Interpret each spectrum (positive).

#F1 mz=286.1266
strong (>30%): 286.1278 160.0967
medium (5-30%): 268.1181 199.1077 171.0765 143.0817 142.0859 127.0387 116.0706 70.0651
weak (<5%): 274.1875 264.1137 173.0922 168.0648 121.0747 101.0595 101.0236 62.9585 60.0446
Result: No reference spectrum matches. No formula scored well. Low-mass fragments fit 160.0967 C7H14NO3+, 143.0817 C6H11N2O2+, 142.0859 C7H12NO2+, 127.0387 C6H7O3+, 116.0706 C5H10NO2+, 101.0595 C5H9O2+, 70.0651 C4H8N+. Retention time: 375 s.

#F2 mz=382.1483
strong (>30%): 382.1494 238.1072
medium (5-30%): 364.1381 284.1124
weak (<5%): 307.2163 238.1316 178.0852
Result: Ion C18H24NO8+, likely [M+H]+ of C18H23NO8; structure open. (p = 0.72). Retention time: 379 s.
Assigned peaks: m/z 382.1494 precursor | m/z 364.1381 C18H22NO7+ (H2O lost) | m/z 284.1124 C13H18NO6+ (C5H6O2 lost) | m/z 238.1072 C12H16NO4+ (C6H8O4 lost)

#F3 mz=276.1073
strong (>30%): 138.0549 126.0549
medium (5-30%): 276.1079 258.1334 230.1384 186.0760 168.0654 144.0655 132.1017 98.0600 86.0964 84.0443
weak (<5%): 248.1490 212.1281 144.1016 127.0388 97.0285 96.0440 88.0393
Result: [M+H-H2O]+ of C11H19NO8; best candidate, uncertain: N-Acetylmuramic Acid, CC(=O)NC1C(O)OC(CO)C(O)C1OC(C)C(=O)O. Likely class: Organooxygen compounds. (p = 0.65). Retention time: 351 s.
Assigned peaks: m/z 276.1079 precursor | m/z 186.0760 C8H12NO4+ (C3H6O3 lost) | m/z 168.0654 C8H10NO3+ (C3H8O4 lost) | m/z 144.0655 C6H10NO3+ (C5H8O4 lost) | m/z 138.0549 C7H8NO2+ (C4H10O5 lost) | m/z 132.1017 C6H14NO2+ (C5H4O5 lost) | m/z 127.0388 C6H7O3+ (C5H11NO4 lost) | m/z 126.0549 C6H8NO2+ (C5H10O5 lost) | m/z 98.0600 C5H8NO+ (C6H10O6 lost) | m/z 86.0964 C5H12N+ (C6H6O7 lost) | m/z 84.0443 C4H6NO+ (C7H12O6 lost)
Chance of each structure: 0.65 N-Acetylmuramic Acid, CC(=O)NC1C(O)OC(CO)C(O)C1OC(C)C(=O)O as [M+H-H2O]+ | 0.13 CC(O)=NC1C2OCC(O2)C(O)C1OC(C)C(=O)O as [M+H]+ | 0.22 none of these

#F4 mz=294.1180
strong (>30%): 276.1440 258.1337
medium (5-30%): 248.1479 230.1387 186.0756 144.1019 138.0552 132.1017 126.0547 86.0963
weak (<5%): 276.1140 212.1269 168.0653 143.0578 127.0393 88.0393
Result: Tentative composition C11H20NO8+. Much of the strong signal is not assigned to this ion. Retention time: 355 s.

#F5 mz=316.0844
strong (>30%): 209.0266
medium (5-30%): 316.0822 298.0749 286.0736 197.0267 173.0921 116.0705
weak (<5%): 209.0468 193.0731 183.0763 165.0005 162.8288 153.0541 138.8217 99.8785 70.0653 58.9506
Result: Tentative composition C13H18NO6S+. (p = 0.83). Retention time: 390 s.
Assigned peaks: m/z 316.0822 precursor | m/z 298.0749 C13H16NO5S+ (H2O lost) | m/z 286.0736 C12H16NO5S+ (CH2O lost) | m/z 209.0266 C10H9O3S+ (C3H9NO3 lost) | m/z 197.0267 C9H9O3S+ (C4H9NO3 lost) | m/z 165.0005 C8H5O2S+ (C5H13NO4 lost) | m/z 116.0705 C5H10NO2+

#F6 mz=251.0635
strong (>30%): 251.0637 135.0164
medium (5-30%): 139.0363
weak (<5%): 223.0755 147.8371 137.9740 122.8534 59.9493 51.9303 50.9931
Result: Tentatively deoxyuridine, O=c1ccn(C2CC(O)C(CO)O2)c(=O)[nH]1 or a related isomer (C9H12N2O5, [M+Na]+). (p = 0.65). Retention time: 360 s.
Assigned peaks: m/z 251.0637 precursor | m/z 139.0363 C5H8NaO3+ (C4H4N2O2 lost) | m/z 135.0164 C4H4N2NaO2+ (C5H8O3 lost)
Chance of each structure for C9H12N2O5 [M+Na]+: 0.25 deoxyuridine, O=c1ccn(C2CC(O)C(CO)O2)c(=O)[nH]1 | 0.75 none of these

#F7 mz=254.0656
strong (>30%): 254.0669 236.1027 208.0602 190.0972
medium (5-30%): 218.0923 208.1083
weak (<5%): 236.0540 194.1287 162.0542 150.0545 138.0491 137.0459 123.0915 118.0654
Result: Tentative composition C11H12NO6+. This ion alone may not settle the call. Retention time: 394 s.

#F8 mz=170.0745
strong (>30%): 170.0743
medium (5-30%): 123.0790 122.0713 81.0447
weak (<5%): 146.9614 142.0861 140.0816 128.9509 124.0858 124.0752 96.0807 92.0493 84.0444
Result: Ion C7H12N3S+, likely [M+H]+ of C7H11N3S; structure open. (p = 0.74). Retention time: 389 s.
Assigned peaks: m/z 170.0743 precursor | m/z 123.0790 C6H9N3+• | m/z 122.0713 C6H8N3+ (CH4S lost) | m/z 96.0807 C6H10N+ (CH2N2S lost) | m/z 81.0447 C4H5N2+ (C3H7NS lost)
Chance of each structure for C7H11N3S [M+H]+: 0.47 2-methyl-5-(methylsulfanylmethyl)pyrimidin-4-amine, CSCc1cnc(C)nc1N | 0.53 none of these

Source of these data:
Sample origin: Homo sapiens
Method: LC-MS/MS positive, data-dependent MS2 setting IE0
Treatment: vegan diet
Material: stool
Extract: lyophilized
Title: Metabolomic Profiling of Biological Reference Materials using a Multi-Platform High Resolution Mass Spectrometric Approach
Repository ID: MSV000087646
